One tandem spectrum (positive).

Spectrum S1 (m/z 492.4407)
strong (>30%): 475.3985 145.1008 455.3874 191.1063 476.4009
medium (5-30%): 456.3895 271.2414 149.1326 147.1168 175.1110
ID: Formula candidates: C31H58NO3+, score 0.61. If C31H58NO3+: peaks explained: 191.1063 C12H15O2+, 175.1110 C12H15O+, 145.1008 C11H13+. Retention 16.8 min.

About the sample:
Sample origin: Euphorbia hyssopifolia
MS platform: Maxis II q-TOF
Preparation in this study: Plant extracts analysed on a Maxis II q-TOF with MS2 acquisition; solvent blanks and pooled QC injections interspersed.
This injection: material: stem
Data set: Various plant parts
Repository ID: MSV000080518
